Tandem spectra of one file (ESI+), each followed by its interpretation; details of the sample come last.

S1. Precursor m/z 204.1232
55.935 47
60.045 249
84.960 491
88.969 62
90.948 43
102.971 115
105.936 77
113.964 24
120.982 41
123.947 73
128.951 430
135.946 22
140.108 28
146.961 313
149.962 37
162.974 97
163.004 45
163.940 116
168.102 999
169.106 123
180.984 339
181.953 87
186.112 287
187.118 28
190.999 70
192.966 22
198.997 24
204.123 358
Best ion formula, uncertain: C9H18NO4+. Much of the strong signal is not assigned to this ion. RT = 0.3 min

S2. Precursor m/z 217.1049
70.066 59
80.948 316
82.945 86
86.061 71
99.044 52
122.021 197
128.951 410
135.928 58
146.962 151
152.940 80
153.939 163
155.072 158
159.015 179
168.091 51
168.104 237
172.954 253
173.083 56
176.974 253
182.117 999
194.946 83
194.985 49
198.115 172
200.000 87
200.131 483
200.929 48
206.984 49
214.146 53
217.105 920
Unassigned. RT = 0.3 min

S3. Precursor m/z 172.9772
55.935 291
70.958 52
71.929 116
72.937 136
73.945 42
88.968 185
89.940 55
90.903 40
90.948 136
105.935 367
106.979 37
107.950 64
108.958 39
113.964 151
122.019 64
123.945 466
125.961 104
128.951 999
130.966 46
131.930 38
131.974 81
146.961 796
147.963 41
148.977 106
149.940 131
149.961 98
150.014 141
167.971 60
Likely inorganic or metal-containing ion. RT = 0.3 min

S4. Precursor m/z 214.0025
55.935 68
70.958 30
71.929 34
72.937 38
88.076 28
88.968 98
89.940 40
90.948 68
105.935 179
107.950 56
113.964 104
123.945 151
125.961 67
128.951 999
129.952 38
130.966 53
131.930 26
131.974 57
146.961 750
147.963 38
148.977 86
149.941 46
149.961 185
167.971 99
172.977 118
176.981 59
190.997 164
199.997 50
Likely inorganic or metal-containing ion. RT = 0.3 min

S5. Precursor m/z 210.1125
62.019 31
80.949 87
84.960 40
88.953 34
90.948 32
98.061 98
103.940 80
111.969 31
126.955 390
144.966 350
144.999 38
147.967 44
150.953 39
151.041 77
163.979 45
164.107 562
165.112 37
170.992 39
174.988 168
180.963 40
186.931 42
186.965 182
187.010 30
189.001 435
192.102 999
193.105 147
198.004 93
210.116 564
Losses from the precursor: H2O to 192.102, CH2O2 to 164.107. RT = 0.3 min

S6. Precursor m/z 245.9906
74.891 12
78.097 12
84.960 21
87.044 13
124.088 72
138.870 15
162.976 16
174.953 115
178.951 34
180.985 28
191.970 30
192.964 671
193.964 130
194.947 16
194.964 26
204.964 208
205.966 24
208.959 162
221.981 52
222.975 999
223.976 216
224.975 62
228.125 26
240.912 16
Likely inorganic or metal-containing ion. RT = 0.3 min

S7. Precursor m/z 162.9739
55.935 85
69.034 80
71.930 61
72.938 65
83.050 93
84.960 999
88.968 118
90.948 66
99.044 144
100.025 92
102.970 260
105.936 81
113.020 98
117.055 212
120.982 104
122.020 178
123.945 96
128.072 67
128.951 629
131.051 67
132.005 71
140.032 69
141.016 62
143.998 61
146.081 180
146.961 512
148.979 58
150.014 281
No confident match or formula. RT = 0.3 min

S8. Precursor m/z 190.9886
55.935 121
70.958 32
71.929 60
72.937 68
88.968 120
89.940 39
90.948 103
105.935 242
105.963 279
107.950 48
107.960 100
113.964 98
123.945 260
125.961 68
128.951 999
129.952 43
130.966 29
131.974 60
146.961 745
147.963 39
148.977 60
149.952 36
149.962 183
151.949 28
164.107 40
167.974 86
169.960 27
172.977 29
Likely inorganic or metal-containing ion. RT = 0.3 min

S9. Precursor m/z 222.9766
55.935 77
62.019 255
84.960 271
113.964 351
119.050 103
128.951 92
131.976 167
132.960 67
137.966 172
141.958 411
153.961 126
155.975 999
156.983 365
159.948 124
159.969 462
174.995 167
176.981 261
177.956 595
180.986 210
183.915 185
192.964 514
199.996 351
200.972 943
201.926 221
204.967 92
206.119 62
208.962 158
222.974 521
Likely inorganic or metal-containing ion. RT = 0.3 min

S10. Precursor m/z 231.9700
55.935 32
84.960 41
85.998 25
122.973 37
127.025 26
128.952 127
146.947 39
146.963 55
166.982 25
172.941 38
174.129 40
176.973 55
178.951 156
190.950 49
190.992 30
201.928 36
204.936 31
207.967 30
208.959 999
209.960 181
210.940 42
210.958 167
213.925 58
Likely inorganic or metal-containing ion. RT = 0.3 min

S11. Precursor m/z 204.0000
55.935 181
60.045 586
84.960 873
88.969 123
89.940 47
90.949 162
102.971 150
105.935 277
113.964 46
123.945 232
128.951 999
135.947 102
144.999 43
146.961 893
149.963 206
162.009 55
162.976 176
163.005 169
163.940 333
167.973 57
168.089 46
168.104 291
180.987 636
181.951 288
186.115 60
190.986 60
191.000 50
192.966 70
Likely inorganic or metal-containing ion. RT = 0.3 min

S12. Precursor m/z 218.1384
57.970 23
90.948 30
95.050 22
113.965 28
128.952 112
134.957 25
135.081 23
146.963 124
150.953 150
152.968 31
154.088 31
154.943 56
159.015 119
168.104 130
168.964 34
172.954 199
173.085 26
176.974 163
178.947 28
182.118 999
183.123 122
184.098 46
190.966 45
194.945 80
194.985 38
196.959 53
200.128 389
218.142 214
Composition C10H20NO4+; not identified further. A better scan would help confirm this. RT = 0.3 min.
Fragment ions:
  182.118 = C10H16NO2+ (2 H2O lost)
  200.128 = C10H18NO3+ (H2O lost)

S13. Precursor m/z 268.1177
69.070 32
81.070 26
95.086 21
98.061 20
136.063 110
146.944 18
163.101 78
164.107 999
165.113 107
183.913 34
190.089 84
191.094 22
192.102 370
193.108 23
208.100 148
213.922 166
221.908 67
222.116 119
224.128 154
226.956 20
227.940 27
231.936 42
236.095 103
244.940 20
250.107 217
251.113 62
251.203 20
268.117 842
Losses from the precursor: H2O to 250.107, CO2 to 224.128. Formula candidates: C13H18NO5+ (44% of fragment height). If right, neutral C13H17NO5, [M+H]+. If C13H18NO5+: peaks explained: 250.107 C13H16NO4+, 224.128 C12H18NO3+, 192.102 C11H14NO2+, 164.107 C10H14NO+. RT = 0.3 min

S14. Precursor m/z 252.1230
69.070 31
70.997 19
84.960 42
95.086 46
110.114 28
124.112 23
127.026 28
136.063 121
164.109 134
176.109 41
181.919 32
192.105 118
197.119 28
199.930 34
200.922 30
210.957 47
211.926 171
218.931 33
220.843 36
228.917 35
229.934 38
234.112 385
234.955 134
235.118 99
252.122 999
Best ion formula, uncertain: C13H18NO4+. A better scan would help confirm this. RT = 0.3 min

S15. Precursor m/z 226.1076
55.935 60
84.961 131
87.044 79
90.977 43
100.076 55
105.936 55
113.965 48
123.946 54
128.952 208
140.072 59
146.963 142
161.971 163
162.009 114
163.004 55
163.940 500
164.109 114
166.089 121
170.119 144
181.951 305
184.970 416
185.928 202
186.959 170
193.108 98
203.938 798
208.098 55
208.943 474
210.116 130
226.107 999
Best ion formula, uncertain: C11H16NO4+. A better scan would help confirm this. Much of the strong signal is not assigned to this ion. RT = 0.3 min

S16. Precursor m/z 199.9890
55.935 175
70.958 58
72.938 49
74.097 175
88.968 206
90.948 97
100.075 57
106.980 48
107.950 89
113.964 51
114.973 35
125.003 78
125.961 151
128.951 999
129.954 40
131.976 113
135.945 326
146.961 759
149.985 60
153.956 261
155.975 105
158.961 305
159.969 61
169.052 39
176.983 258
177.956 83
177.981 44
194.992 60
Likely inorganic or metal-containing ion. RT = 0.3 min

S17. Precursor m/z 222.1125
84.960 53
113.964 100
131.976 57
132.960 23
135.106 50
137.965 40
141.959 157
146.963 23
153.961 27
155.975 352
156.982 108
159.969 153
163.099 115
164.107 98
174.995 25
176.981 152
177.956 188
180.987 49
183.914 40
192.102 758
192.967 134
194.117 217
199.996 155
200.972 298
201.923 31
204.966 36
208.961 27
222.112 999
Best ion formula, uncertain: C12H16NO3+. RT = 0.4 min

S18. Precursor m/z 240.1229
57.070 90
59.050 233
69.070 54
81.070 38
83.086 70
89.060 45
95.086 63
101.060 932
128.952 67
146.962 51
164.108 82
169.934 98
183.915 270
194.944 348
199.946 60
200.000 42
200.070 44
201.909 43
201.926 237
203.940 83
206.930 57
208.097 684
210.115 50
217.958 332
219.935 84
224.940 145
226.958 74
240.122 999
Best ion formula, uncertain: C12H18NO4+. RT = 0.4 min.
Fragment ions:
  57.070 = C4H9+
  59.050 = C3H7O+
  69.070 = C5H9+
  81.070 = C6H9+
  83.086 = C6H11+
  89.060 = C4H9O2+
  95.086 = C7H11+
  101.060 = C5H9O2+
  208.097 = C11H14NO3+ (CH4O lost)
  240.122 = precursor

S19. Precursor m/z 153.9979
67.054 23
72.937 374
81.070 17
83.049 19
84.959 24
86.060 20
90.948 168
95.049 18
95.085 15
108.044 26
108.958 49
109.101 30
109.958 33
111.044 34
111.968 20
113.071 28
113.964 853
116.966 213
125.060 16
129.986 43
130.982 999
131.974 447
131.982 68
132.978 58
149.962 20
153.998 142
Likely inorganic or metal-containing ion. RT = 0.4 min

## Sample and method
Instrument: Q Exactive
Preparation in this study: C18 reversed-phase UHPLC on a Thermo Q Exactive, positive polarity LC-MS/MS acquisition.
Run type: standard
Method: C18 RP-UHPLC, positive mode, Q Exactive
Title: ONR HumanStudy
Keywords: Sleep
